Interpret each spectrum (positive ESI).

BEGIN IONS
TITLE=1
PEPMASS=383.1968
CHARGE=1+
383.196 100 C22H27N2O4+ precursor
168.102 30 C9H14NO2+
228.102 30 C14H14NO2+ (C8H13NO2 lost)
216.102 22 C13H14NO2+ (C9H13NO2 lost)
311.175 11 C19H23N2O2+ (C3H4O2 lost)
157.088 8 C11H11N+•
251.154 8 C17H19N2+ (C5H8O4 lost)
279.149 7 C18H19N2O+ (C4H8O3 lost)
182.118 6 C10H16NO2+
122.096 6 C8H12N+
230.118 5 C14H16NO2+ (C8H11NO2 lost)
222.127 4 C16H16N+ (C6H11NO4 lost)
125.060 4 C7H9O2+
158.096 4 C11H12N+
202.086 4 C12H12NO2+ (C10H15NO2 lost)
132.081 4 C9H10N+
339.207 4 C21H27N2O2+ (CO2 lost)
166.086 3 C9H12NO2+
END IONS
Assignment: Likely formula C22H26N2O4 ([M+H]+, ion C22H27N2O4+). Confidence 0.81. tR 2.1 min.

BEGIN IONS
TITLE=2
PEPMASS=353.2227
353.223 100 C22H29N2O2+ precursor
139.075 14 C8H11O2+
79.055 10 C6H7+
196.112 8 C14H14N+ (C8H15NO2 lost)
107.049 4 C7H7O+
222.092 4 C15H12NO+ (C7H17NO lost)
158.096 3 C11H12N+ (C11H17NO2 lost)
310.180 2 C20H24NO2+ (C2H5N lost)
144.081 2 C10H10N+
248.144 2 C18H18N+ (C4H11NO2 lost)
98.097 2 C6H12N+
210.128 2 C15H16N+ (C7H13NO2 lost)
250.159 2 C18H20N+ (C4H9NO2 lost)
195.104 2 C14H13N+•
308.165 2 C20H22NO2+ (C2H7N lost)
125.060 2 C7H9O2+
254.118 2 C16H16NO2+ (C6H13N lost)
208.112 1 C15H14N+ (C7H15NO2 lost)
END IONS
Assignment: Best ion formula, uncertain: C22H29N2O2+. Confidence 0.81. tR 2.3 min.

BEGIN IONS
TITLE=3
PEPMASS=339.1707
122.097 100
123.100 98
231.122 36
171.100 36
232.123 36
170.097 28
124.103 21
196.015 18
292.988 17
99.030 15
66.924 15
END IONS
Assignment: Best ion formula, uncertain: C20H23N2O3+. tR 1.8 min.

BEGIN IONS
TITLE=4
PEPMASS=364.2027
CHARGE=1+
337.192 100 C21H25N2O2+ (HCN lost)
122.096 24 C8H12N+
364.202 21 C22H26N3O2+ precursor
230.118 12 C14H16NO2+ (C8H10N2 lost)
75.960 5
54.902 4
END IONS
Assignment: Best ion formula, uncertain: C22H26N3O2+. Confidence 0.79. tR 2.3 min.

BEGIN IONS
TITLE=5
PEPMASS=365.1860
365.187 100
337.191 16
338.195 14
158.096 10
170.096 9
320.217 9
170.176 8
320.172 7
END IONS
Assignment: Best ion formula, uncertain: C22H25N2O3+. tR 2.3 min.

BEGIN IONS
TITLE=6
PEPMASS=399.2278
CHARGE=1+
399.228 100 C23H31N2O4+ precursor
139.075 23 C8H11O2+
79.055 22 C6H7+
107.049 8 C7H7O+
222.091 7 C15H12NO+ (C8H19NO3 lost)
196.113 5 C14H14N+
248.144 5 C18H18N+ (C5H13NO4 lost)
210.128 5 C15H16N+ (C8H15NO4 lost)
250.159 4 C18H20N+ (C5H11NO4 lost)
308.167 4
254.117 4 C16H16NO2+ (C7H15NO2 lost)
233.122 3
284.186 3 C15H26NO4+ (C8H5N lost)
92.010 3
144.081 3 C10H10N+
82.892 2
END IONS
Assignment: Best ion formula, uncertain: C23H31N2O4+. Confidence 0.59. tR 2.3 min.
Structure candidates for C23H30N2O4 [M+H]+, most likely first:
  COc1cc(C(=O)N2CCN(CCCc3ccccc3)CC2)cc(OC)c1OC 0.17
  COC(=O)C1=CCCCC1NCCc1cn(C(=O)OC(C)(C)C)c2ccccc12 0.05
  CCc1ccc(CN2CCN(C(=O)c3cc(OC)c(OC)c(OC)c3)CC2)cc1 0.03
  none of these 0.75

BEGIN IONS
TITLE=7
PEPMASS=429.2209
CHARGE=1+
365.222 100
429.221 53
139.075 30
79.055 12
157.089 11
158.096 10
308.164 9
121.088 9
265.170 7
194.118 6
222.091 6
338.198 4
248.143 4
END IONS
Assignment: By mass alone: 158.096 C11H12N+, 79.055 C6H7+. Tentative formulas, best first: C24H33N2O3S+ (score 0.33, explains 97%). tR 2.2 min.

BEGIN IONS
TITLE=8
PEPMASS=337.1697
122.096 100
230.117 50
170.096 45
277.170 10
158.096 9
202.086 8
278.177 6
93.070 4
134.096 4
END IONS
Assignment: By mass alone: 170.096 C12H12N+, 158.096 C11H12N+, 122.096 C8H12N+. Tentative formulas, best first: C16H25N4O2S+ (score 0.09, explains 87%). tR 2.4 min.

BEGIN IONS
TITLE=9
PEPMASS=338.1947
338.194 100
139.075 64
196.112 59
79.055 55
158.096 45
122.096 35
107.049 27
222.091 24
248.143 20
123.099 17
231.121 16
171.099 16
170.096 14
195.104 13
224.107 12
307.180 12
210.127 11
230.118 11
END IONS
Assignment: By mass alone: 170.096 C12H12N+, 158.096 C11H12N+, 122.096 C8H12N+, 79.055 C6H7+. tR 2.4 min.

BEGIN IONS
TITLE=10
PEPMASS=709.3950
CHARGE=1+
355.201 100 C21H27N2O3+
157.088 16 C11H11N+•
265.169 12 C18H21N2+
709.395 11 C42H53N4O6+ precursor
194.118 10 C11H16NO2+
158.096 9 C11H12N+
121.088 8
139.075 6 C8H11O2+
338.199 5
122.096 4 C8H12N+
END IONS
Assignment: Best ion formula, uncertain: C42H53N4O6+. Confidence 0.71. tR 2.3 min.

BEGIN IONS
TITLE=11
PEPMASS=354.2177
354.219 100 C21H28N3O2+ precursor
108.082 20
158.096 20 C11H12N+ (C10H16N2O2 lost)
324.180 19
106.065 18 C7H8N+
125.060 18 C7H9O2+
159.100 14
126.063 12
139.075 12 C8H11O2+
109.084 11
336.178 10
107.074 10 C7H9N+•
157.089 9 C11H11N+•
217.106 9
144.081 9 C10H10N+
294.168 8
79.055 8 C6H7+
310.180 7 C20H24NO2+ (CH4N2 lost)
END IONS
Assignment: Likely formula C21H27N3O2 ([M+H]+, ion C21H28N3O2+). Confidence 0.85. tR 2.3 min.

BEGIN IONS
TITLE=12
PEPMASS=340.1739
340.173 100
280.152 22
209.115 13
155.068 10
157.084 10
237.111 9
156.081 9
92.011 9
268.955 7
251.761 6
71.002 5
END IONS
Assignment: Neutral losses: C2H4O2 to 280.152. By mass alone: 156.081 C11H10N+. tR 2.0 min.

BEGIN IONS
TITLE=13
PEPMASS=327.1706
327.170 100 C19H23N2O3+ precursor
158.097 53 C11H12N+ (C8H11NO3 lost)
98.984 18
267.051 17
222.092 7 C15H12NO+ (C4H11NO2 lost)
299.252 7
176.840 7
174.991 6
271.167 6
END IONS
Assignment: Best ion formula, uncertain: C19H23N2O3+. Confidence 0.73. tR 1.8 min.
Structure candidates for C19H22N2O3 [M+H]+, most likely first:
  Cc1[nH]c2ccccc2c1CCNC(=O)C1CC=CCC1C(=O)O 0.16
  none of these 0.84

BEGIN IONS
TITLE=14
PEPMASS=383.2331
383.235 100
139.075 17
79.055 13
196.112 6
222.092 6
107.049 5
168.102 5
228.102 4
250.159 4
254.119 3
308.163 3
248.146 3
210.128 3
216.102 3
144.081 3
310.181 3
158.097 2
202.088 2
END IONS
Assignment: Tentative formulas, best first: C23H31N2O3+ (score 0.66, explains 85%). Top candidate: [M+H]+ of C23H30N2O3. Under C23H31N2O3+: fragments: 310.181 C20H24NO2+, 308.163 C20H22NO2+, 254.119 C16H16NO2+, 250.159 C18H20N+, 228.102 C14H14NO2+, 222.092 C15H12NO+, 216.102 C13H14NO2+, 210.128 C15H16N+, 196.112 C14H14N+, 168.102 C9H14NO2+, 158.097 C11H12N+, 144.081 C10H10N+, 139.075 C8H11O2+, 107.049 C7H7O+, 79.055 C6H7+. tR 2.3 min.

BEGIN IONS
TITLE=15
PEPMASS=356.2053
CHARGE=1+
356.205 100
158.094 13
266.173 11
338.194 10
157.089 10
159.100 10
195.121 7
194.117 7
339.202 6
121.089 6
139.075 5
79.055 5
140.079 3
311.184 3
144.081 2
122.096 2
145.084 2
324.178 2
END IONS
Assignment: Neutral losses: H2O to 338.194, CH4O to 324.178, CH3NO to 311.184. Tentative formulas, best first: C18H30NO6+ (score 0.76, explains 73%). Under C18H30NO6+: main product ions: 338.194 C18H28NO5+, 324.178 C17H26NO5+, 311.184 C17H27O5+, 266.173 C15H24NO3+, 194.117 C11H16NO2+, 144.081 C10H10N+, 139.075 C8H11O2+, 122.096 C8H12N+, 79.055 C6H7+. tR 2.3 min.

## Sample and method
Acquired on: LTQ Orbitrap
Preparation in this study: Pure compounds analysed by LC-MS/MS on an LTQ Orbitrap in positive ion mode.
Run type: standard
Method: LTQ Orbitrap, positive mode
Material: pure plant-isolated natural compound
Project: MSMS-Chooser-[PF078-Stds-01]
Repository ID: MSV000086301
